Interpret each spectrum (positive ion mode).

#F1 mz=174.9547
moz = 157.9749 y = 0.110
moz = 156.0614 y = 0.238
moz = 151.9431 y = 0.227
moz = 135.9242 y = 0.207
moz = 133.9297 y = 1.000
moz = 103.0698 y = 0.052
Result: Reads as inorganic or metal-containing ion. Estimated probability 0.80. Observed at 9.5 min.

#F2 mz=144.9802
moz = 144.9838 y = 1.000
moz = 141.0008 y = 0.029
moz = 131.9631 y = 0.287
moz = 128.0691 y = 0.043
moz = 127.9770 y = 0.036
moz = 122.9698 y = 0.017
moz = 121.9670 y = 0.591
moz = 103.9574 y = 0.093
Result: Reads as inorganic or metal-containing ion. Estimated probability 0.80. Observed at 9.5 min.

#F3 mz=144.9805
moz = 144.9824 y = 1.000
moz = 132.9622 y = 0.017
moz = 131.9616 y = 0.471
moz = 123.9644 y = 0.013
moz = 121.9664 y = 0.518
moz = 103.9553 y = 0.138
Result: Reads as inorganic or metal-containing ion. Estimated probability 0.80. Observed at 9.9 min.

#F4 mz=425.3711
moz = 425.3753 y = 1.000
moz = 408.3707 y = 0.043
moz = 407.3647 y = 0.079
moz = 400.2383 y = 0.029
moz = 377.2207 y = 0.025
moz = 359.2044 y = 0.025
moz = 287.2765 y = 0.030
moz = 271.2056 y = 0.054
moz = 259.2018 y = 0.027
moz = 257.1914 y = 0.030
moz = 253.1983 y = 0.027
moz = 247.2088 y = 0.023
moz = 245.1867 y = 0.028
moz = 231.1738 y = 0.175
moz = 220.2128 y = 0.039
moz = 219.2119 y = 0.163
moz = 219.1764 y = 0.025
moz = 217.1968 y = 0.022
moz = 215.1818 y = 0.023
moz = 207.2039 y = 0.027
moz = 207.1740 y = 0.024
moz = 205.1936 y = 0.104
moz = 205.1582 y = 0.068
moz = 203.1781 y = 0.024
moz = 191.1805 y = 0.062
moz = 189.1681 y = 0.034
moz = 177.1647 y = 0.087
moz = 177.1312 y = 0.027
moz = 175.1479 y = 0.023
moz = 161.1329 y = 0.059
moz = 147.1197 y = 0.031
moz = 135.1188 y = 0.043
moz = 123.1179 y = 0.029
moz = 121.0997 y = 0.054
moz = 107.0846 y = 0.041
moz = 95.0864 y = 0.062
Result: Tentative formulas, best first: C25H49N2O3+, score 0.26. Small ions: 123.1179 C9H15+, 95.0864 C7H11+. Observed at 8.2 min.

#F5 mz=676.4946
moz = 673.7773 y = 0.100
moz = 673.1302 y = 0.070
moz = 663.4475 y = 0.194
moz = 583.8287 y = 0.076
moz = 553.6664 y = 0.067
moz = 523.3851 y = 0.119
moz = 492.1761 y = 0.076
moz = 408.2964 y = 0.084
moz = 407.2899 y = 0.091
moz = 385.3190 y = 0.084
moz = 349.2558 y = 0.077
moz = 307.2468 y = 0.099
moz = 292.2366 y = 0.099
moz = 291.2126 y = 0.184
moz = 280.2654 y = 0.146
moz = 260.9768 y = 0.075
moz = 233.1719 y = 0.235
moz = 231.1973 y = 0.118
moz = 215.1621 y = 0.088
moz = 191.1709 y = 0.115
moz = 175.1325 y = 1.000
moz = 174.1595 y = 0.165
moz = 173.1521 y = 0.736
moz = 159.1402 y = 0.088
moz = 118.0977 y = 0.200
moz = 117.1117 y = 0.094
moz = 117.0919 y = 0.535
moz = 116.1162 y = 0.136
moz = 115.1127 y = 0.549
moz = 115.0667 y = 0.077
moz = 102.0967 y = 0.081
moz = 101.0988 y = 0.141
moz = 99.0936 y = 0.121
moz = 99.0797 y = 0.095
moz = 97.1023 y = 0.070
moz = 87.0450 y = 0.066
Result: Small ions: 174.1595 C8H20N3O+, 117.1117 C4H13N4+, 97.1023 C7H13+, 87.0450 C4H7O2+. Observed at 9.4 min.

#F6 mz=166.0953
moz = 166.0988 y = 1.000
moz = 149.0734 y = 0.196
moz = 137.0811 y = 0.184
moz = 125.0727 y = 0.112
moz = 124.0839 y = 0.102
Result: Best ion formula, uncertain: C8H12N3O+. A better scan would help confirm this. Observed at 9.8 min.

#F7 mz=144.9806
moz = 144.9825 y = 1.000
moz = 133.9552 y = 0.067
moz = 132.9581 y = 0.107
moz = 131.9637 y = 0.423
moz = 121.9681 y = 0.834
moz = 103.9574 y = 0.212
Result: Reads as inorganic or metal-containing ion. Estimated probability 0.80. Observed at 8.4 min.

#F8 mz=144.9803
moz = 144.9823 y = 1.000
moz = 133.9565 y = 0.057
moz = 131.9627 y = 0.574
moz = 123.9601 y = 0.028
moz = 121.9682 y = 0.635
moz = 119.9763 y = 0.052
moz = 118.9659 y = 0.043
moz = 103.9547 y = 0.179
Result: Likely iron adduct ion: FeC3H7NO2+. A better scan would help confirm this. Estimated probability 0.93. Observed at 9.5 min.

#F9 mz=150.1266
moz = 150.1290 y = 1.000 ion = C10H16N+ precursor
moz = 119.0850 y = 0.308 ion = C9H11+
moz = 110.0722 y = 0.191
Result: Best ion formula, uncertain: C10H16N+. A better scan would help confirm this. Estimated probability 0.90. Observed at 9.4 min.

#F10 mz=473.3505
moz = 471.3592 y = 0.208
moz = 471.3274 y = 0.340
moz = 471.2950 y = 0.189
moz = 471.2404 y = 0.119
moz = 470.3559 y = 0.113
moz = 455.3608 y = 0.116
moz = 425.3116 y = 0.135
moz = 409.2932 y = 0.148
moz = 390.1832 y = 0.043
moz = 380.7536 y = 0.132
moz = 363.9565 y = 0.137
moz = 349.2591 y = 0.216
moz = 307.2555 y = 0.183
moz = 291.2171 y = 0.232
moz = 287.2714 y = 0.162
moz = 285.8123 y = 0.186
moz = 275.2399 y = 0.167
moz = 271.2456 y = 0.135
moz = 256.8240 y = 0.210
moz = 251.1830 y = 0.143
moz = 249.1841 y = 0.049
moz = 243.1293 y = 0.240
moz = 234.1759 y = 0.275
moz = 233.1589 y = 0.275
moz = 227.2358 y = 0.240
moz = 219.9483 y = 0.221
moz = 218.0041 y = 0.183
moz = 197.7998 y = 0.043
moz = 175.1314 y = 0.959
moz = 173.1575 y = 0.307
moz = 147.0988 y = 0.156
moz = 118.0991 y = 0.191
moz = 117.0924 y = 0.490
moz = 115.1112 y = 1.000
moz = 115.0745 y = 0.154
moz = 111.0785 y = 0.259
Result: Small ions: 118.0991 C4H12N3O+, 117.0924 C6H13O2+. Observed at 8.2 min.

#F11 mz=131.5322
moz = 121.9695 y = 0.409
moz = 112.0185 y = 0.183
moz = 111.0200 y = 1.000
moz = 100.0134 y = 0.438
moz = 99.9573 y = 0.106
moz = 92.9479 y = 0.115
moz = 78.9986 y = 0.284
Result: Reads as inorganic or metal-containing ion. A better scan would help confirm this. Estimated probability 0.74. Observed at 9.8 min.

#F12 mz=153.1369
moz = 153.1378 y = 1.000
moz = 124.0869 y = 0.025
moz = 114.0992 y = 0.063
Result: Best ion formula, uncertain: C9H17N2+. A better scan would help confirm this. Observed at 9.9 min.

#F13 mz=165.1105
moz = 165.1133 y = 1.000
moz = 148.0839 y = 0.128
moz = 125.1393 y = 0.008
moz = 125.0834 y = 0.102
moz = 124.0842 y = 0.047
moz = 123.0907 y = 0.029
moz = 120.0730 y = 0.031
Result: Tentative formulas, best first: C6H14N4Na+, score 0.10. Neutral losses: NH3 to 148.0839. Observed at 9.9 min.

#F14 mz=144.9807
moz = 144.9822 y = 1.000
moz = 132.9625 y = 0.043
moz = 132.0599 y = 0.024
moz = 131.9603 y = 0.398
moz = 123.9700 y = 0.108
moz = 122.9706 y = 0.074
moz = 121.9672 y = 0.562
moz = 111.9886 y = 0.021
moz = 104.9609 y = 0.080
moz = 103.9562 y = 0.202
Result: Reads as inorganic or metal-containing ion. Estimated probability 0.80. Observed at 9.6 min.

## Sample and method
Organism: Homo sapiens
MS platform: maXis
Preparation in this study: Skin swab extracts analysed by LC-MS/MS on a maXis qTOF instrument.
Material: skin swab extract
Project: skin swabs
Tags: skin swabs, lesions
Accession: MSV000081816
